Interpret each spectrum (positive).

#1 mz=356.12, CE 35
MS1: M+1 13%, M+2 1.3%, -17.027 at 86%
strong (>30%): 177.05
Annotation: Best ion formula, uncertain: C12H22NO11+. Another ion of the same compound would help confirm this. RT = 425 s

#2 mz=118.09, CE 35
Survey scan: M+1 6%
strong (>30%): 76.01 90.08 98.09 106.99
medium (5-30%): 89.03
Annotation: Best ion formula, uncertain: C5H12NO2+. RT = 429 s

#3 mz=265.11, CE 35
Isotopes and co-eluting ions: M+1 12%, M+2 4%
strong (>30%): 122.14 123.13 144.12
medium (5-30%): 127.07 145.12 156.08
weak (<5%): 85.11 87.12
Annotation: Composition C12H17N4OS+; not identified further. This scan alone may not settle the call. RT = 337 s

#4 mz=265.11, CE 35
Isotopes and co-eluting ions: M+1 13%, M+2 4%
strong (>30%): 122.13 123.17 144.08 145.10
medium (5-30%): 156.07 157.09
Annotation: Composition C12H17N4OS+; not identified further. This scan alone may not settle the call. RT = 331 s

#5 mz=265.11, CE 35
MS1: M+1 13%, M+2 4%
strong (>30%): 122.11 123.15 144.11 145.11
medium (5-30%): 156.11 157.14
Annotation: Composition C12H17N4OS+; not identified further. This scan alone may not settle the call. RT = 333 s

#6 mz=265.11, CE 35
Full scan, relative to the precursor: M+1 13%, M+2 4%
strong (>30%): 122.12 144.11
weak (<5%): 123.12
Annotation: Composition C12H17N4OS+; not identified further. This scan alone may not settle the call. RT = 331 s

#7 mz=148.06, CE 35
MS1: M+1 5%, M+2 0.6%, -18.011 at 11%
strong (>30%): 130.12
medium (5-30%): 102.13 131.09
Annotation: Best ion formula, uncertain: C5H10NO4+. Another ion of the same compound would help confirm this. RT = 354 s

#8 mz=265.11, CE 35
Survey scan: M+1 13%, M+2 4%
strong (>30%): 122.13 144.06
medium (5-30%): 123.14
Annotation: Composition C12H17N4OS+; not identified further. This scan alone may not settle the call. RT = 334 s

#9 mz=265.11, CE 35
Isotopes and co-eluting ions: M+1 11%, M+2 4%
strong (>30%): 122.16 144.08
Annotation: Composition C12H17N4OS+; not identified further. This scan alone may not settle the call. RT = 338 s

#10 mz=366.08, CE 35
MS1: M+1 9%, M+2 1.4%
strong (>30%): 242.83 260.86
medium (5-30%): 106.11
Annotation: Likely inorganic or metal-containing ion. Estimated probability 0.65. RT = 338 s

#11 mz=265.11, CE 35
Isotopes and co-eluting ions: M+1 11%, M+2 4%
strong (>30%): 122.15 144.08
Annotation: Composition C12H17N4OS+; not identified further. This scan alone may not settle the call. RT = 340 s

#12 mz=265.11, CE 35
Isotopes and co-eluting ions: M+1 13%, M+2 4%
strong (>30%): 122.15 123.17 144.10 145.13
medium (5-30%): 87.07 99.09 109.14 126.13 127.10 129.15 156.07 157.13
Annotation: Composition C12H17N4OS+; not identified further. This scan alone may not settle the call. RT = 335 s

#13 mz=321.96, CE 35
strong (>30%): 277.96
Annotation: Likely inorganic or metal-containing ion. Estimated probability 0.65. RT = 432 s

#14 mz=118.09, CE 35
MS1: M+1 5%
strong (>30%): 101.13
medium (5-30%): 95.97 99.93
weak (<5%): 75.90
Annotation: Best ion formula, uncertain: C5H12NO2+. RT = 424 s

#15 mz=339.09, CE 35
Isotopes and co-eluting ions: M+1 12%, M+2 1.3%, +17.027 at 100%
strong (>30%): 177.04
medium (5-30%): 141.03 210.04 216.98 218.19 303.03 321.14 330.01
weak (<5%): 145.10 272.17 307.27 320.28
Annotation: Best ion formula, uncertain: C12H19O11+. RT = 423 s

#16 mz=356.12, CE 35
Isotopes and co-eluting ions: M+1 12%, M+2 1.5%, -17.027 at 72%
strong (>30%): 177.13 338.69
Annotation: Best ion formula, uncertain: C12H22NO11+. Another ion of the same compound would help confirm this. RT = 430 s

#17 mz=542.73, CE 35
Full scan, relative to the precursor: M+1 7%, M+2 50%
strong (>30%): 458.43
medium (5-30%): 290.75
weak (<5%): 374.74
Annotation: Likely inorganic or metal-containing ion. This scan alone may not settle the call. Estimated probability 0.78. RT = 321 s

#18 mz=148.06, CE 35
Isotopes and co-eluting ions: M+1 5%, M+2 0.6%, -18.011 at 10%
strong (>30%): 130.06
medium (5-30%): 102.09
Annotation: Best ion formula, uncertain: C5H10NO4+. This scan alone may not settle the call. RT = 363 s

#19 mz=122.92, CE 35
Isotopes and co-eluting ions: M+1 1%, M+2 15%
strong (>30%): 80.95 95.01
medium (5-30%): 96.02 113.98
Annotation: Likely inorganic or metal-containing ion. Estimated probability 0.65. RT = 322 s

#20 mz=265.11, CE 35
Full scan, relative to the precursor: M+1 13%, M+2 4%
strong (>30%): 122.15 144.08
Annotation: Composition C12H17N4OS+; not identified further. This scan alone may not settle the call. RT = 332 s

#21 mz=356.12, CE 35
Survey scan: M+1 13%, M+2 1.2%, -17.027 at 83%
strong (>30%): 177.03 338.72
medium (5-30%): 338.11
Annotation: Best ion formula, uncertain: C12H22NO11+. Another ion of the same compound would help confirm this. RT = 427 s

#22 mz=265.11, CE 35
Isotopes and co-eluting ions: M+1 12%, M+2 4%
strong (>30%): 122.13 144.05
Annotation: Composition C12H17N4OS+; not identified further. This scan alone may not settle the call. RT = 336 s

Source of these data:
Listed for the study as a whole: Physcomitrium patens, blank sample
Acquired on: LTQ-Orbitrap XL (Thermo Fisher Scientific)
Sample: organism: Physcomitrium patens; treatment: control; tissue: gametophore; strain: Gransden
Dataset: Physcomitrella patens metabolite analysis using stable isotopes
